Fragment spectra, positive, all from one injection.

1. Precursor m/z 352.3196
strong (>30%): 81.070 [C6H9+] 95.084 [C7H11+] 109.100 [C8H13+] 137.133 [C10H17+]
medium (5-30%): 45.045 46.065 [C2H8N+] 55.055 [C4H7+] 69.070 [C5H9+] 71.084 72.081 [C4H10N+] 83.087 [C6H11+] 99.077 100.075 [C5H10NO+] 107.071 121.103 123.077 123.116 [C9H15+] 131.083 135.116 [C10H15+] 142.158 [C9H20N+] 149.092 156.168 175.149 [C13H19+ loss of C9H23NO2] 215.179 273.257 [C20H33+ loss of C2H9NO2] 335.179 335.294 [C22H39O2+ loss of NH3] 352.321 [C22H42NO2+ precursor]
Annotation?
Ion formula probably C22H42NO2+. (p = 0.81).

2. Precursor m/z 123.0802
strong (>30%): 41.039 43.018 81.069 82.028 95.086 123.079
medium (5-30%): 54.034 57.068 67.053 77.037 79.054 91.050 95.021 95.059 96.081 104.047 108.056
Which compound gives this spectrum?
Mass differences fit CO to 95.086, C2H2O to 81.069. Fragments with one fitting formula: 95.086 C7H11+, 57.068 C4H9+, 54.034 C3H4N+, 43.018 C2H3O+, 41.039 C3H5+.

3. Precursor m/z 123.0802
strong (>30%): 41.038 [C3H5+ loss of C5H6O] 42.034 55.054 [C4H7+ loss of C4H4O] 77.039 [C6H5+ loss of C2H6O] 81.070 [C6H9+ loss of C2H2O] 107.050 [C7H7O+ loss of CH4] 123.081 [C8H11O+ precursor]
medium (5-30%): 43.017 [C2H3O+ loss of C6H8] 53.037 54.032 65.037 67.057 68.049 79.053 [C6H7+ loss of C2H4O] 82.041 82.066 91.054 [C7H7+ loss of CH4O] 96.040 106.051 106.065 108.051 108.075
weak (<5%): 42.059 77.062 93.866 95.058 107.093
Which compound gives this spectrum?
Likely formula C8H10O ([M+H]+, ion C8H11O+). (p = 0.80).

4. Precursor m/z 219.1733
strong (>30%): 57.070 [C4H9+ loss of C11H14O] 219.173 [C15H23O+ precursor]
medium (5-30%): 58.074 99.082 119.086 [C9H11+ loss of C6H12O] 149.131 [C11H17+ loss of C4H6O] 163.111 [C11H15O+ loss of C4H8] 164.121 189.126 [C13H17O+ loss of C2H6] 203.140
weak (<5%): 107.086
Identity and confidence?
Likely formula C15H22O ([M+H]+, ion C15H23O+). (p = 0.80).

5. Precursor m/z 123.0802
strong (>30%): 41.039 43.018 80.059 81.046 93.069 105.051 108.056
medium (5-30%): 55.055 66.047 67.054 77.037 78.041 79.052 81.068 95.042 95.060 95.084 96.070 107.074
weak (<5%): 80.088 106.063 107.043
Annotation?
Mass differences fit HCN to 96.070, CH2O to 93.069. Fragments with one fitting formula: 81.046 C4H5N2+, 55.055 C4H7+, 43.018 C2H3O+, 41.039 C3H5+.

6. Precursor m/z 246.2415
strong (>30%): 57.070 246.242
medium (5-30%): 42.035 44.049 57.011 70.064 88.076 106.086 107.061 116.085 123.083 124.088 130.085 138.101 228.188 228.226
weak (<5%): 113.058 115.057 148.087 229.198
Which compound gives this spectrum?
Fragments with one fitting formula: 106.086 C4H12NO2+, 88.076 C4H10NO+, 57.070 C4H9+, 44.049 C2H6N+, 42.035 C2H4N+.

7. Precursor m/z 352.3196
strong (>30%): 67.054 [C5H7+] 71.086 [C5H11+] 83.085 [C6H11+] 97.063 [C6H9O+] 109.098 111.114 113.059 [C6H9O2+] 123.075 125.130 133.096 137.096 [C9H13O+] 149.131 164.106 [C10H14NO+ loss of C12H28O] 209.188 [C14H25O+ loss of C8H17NO] 226.108 235.203 [C16H27O+ loss of C6H15NO] 335.296 [C22H39O2+ loss of NH3]
medium (5-30%): 55.053 [C4H7+] 69.070 [C5H9+] 74.097 [C4H12N+] 81.069 [C6H9+] 95.082 99.115 125.095 [C8H13O+] 155.142 [C10H19O+ loss of C12H23NO] 158.152 223.091 306.275
Identity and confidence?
Ion formula probably C22H42NO2+. (p = 0.86).

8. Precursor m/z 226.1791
strong (>30%): 43.055 [C3H7+ loss of C10H17NO2] 57.034 [C3H5O+ loss of C10H19NO] 67.053 [C5H7+ loss of C8H17NO2] 69.069 [C5H9+ loss of C8H15NO2] 81.070 [C6H9+ loss of C7H15NO2] 83.085 [C6H11+ loss of C7H13NO2] 95.086 [C7H11+ loss of C6H13NO2] 111.079 [C7H11O+ loss of C6H13NO] 131.085 [C10H11+ loss of C3H13NO2]
medium (5-30%): 43.018 [C2H3O+ loss of C11H21NO] 55.055 [C4H7+ loss of C9H17NO2] 57.070 [C4H9+ loss of C9H15NO2] 71.048 [C4H7O+ loss of C9H17NO] 79.055 [C6H7+ loss of C7H17NO2] 86.067 114.090 [C6H12NO+ loss of C7H12O] 121.099 125.095 [C8H13O+ loss of C5H11NO] 126.129 [C8H16N+ loss of C5H8O2] 136.073 139.110 145.099 149.094 163.145 179.071 180.169 181.109 191.178
Annotation?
Ion formula probably C13H24NO2+. (p = 0.80).

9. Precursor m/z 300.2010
strong (>30%): 45.034 [C2H5O+] 89.059 [C4H9O2+ (*CCOCCO)]
medium (5-30%): 99.042 133.085 [C6H13O3+ (*CCOCCOCCO)] 136.085 159.079 [C11H11O+ loss of CH19NO6] 177.164 192.173 210.182 237.147 238.177 240.125 244.262 282.220 283.171
weak (<5%): 228.214 240.193
Which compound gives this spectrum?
Likely Hexaethylene glycol, OCCOCCOCCOCCOCCOCCO (C12H26O7, [M+NH4]+). (p = 0.86).
Ranked candidates for C12H26O7 [M+NH4]+: Hexaethylene glycol, OCCOCCOCCOCCOCCOCCO, p=0.86; something else, p=0.14

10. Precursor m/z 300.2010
strong (>30%): 45.034 [C2H5O+] 89.060 [C4H9O2+ (*CCOCCO)] 133.085 [C6H13O3+ (*CCOCCOCCO)] 210.184
medium (5-30%): 96.086 115.055 [C9H7+ loss of C3H23NO7] 159.080 [C11H11O+ loss of CH19NO6] 177.109 195.121 [C8H19O5+ (*OCCOCCOCCOCCO)] 238.181 241.046
weak (<5%): 45.059 69.032 100.073
Which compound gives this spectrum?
Likely Hexaethylene glycol, OCCOCCOCCOCCOCCOCCO (C12H26O7, [M+NH4]+). (p = 0.88).
Ranked candidates for C12H26O7 [M+NH4]+: Hexaethylene glycol, OCCOCCOCCOCCOCCOCCO, p=0.88; something else, p=0.12

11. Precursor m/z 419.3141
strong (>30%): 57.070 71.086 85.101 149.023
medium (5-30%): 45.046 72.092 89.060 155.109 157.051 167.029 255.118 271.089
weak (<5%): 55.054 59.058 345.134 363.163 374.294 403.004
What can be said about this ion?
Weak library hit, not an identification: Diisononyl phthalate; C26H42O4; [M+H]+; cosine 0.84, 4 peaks. Fragments with one fitting formula: 89.060 C4H9O2+, 85.101 C6H13+, 71.086 C5H11+, 57.070 C4H9+.

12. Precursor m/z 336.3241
strong (>30%): 43.018 [C2H3O+] 57.070 [C4H9+] 69.070 [C5H9+] 81.070 [C6H9+] 95.085 [C7H11+] 111.118 123.116 [C9H15+] 151.095 155.142 [C10H19O+ loss of C12H23N] 279.158
medium (5-30%): 55.054 [C4H7+] 67.054 [C5H7+] 71.087 83.084 [C6H11+] 85.100 [C6H13+] 91.054 [C7H7+] 93.068 [C7H9+] 97.064 [C6H9O+] 97.100 [C7H13+] 133.097 154.083 163.146 [C12H19+ loss of C10H23NO] 165.165 [C12H21+ loss of C10H21NO] 170.150 185.116 213.121 255.132 290.164
What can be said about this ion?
Ion formula probably C22H42NO+. (p = 0.80).

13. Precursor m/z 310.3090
strong (>30%): 57.070 [C4H9+] 69.070 [C5H9+] 71.086 [C5H11+] 81.070 [C6H9+] 83.051 83.085 [C6H11+] 85.101 [C6H13+] 95.085 [C7H11+] 97.065 [C6H9O+] 97.101 [C7H13+] 99.081 [C6H11O+] 100.075 [C5H10NO+] 111.118 [C8H15+ loss of C12H25NO] 124.049 135.117 [C10H15+ loss of C10H25NO] 139.112 [C9H15O+ loss of C11H25N] 156.138 [C9H18NO+ loss of C11H22] 219.212 310.307 [C20H40NO+ precursor]
medium (5-30%): 43.017 [C2H3O+] 43.054 [C3H7+] 45.044 93.070 [C7H9+] 139.146 210.195 212.199 [C13H26NO+ loss of C7H14] 268.261 [C17H34NO+ loss of C3H6] 275.086
Which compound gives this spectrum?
A weak lead: FA 20:1 amide, C20H39NO, [M+H]+. (p = 0.63).

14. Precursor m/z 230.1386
strong (>30%): 124.087 [C6H10N3+ loss of C6H6N2] 230.138 [C12H16N5+ precursor]
medium (5-30%): 42.034 [C2H4N+ loss of C10H12N4] 62.060 107.059 [C6H7N2+ loss of C6H9N3] 148.086 [C8H10N3+ loss of C4H6N2] 149.080
weak (<5%): 44.050 [C2H6N+ loss of C10H10N4] 57.069 [C4H9+ loss of C8H7N5] 58.065 [C3H8N+ loss of C9H8N4] 82.064 [C5H8N+ loss of C7H8N4] 83.061 [C4H7N2+ loss of C8H9N3] 109.046 172.080 189.110 212.232
What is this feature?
Ion formula probably C12H16N5+. (p = 0.62).

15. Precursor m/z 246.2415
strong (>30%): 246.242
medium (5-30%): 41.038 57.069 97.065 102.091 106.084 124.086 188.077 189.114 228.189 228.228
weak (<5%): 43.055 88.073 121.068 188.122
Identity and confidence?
Fragments with one fitting formula: 57.069 C4H9+, 43.055 C3H7+, 41.038 C3H5+.

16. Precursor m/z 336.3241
strong (>30%): 45.034 [C2H5O+] 57.070 [C4H9+] 69.069 [C5H9+] 71.084 [C5H11+] 83.084 [C6H11+] 89.058 95.085 [C7H11+] 98.103 109.100 [C8H13+] 114.088 121.099 126.090 [C7H12NO+] 135.115 161.131 175.147 [C13H19+ loss of C9H23NO] 179.108 213.114 219.206 319.184 319.302 [C22H39O+ loss of NH3]
medium (5-30%): 81.069 [C6H9+] 97.102 [C7H13+] 111.078 113.095 [C7H13O+] 149.131 [C11H17+ loss of C11H25NO] 163.052 189.110 336.327 [C22H42NO+ precursor]
Identity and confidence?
Ion formula probably C22H42NO+. (p = 0.86).

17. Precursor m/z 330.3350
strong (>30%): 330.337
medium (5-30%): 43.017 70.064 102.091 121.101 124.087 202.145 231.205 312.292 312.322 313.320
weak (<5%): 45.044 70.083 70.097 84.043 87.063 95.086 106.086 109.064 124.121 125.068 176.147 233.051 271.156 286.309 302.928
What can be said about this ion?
Fragments with one fitting formula: 121.101 C9H13+, 106.086 C4H12NO2+, 95.086 C7H11+, 70.064 C4H8N+, 43.017 C2H3O+.

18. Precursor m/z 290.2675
strong (>30%): 122.081 [C4H12NO3+ loss of C12H24] 242.247 [C15H32NO+ loss of CH4O2] 290.270 [C16H36NO3+ precursor]
medium (5-30%): 45.034 [C2H5O+] 55.056 56.050 [C3H6N+] 58.065 [C3H8N+] 71.085 [C5H11+] 74.061 [C3H8NO+] 88.075 [C4H10NO+] 100.112 [C6H14N+ loss of C10H22O3] 118.087 [C5H12NO2+ loss of C11H24O] 139.108 159.027 216.978 219.172 272.258 [C16H34NO2+ loss of H2O]
weak (<5%): 44.020 57.069 70.064 [C4H8N+] 85.103 228.227 254.251
What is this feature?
Likely formula C16H35NO3 ([M+H]+, ion C16H36NO3+). (p = 0.86).
Ranked candidates for C16H35NO3 [M+H]+: N,N-bis(2-hydroxyethyl)dodecan-1-amine oxide, CCCCCCCCCCCC[N+]([O-])(CCO)CCO, p=0.49; something else, p=0.51

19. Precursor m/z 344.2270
strong (>30%): 45.035 [C2H5O+] 89.060 [C4H9O2+ (*CCOCCO)]
medium (5-30%): 43.018 [C2H3O+] 100.111 106.086 133.086 [C6H13O3+ (*CCOCCOCCO)] 150.134
weak (<5%): 57.034 [C3H5O+] 59.057 99.044 [C5H7O2+] 121.047 179.070 [C10H11O3+ loss of C4H23NO5]
Identity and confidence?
Likely heptaethylene glycol, OCCOCCOCCOCCOCCOCCOCCO (C14H30O8, [M+NH4]+). (p = 0.87).
Ranked candidates for C14H30O8 [M+NH4]+: heptaethylene glycol, OCCOCCOCCOCCOCCOCCOCCO, p=0.87; something else, p=0.13

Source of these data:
Organism: Homo sapiens
Mass spectrometer: 6545 Q-TOF LC/MS
Title: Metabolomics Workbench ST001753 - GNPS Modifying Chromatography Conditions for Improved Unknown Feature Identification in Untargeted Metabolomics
Keywords: GNPS
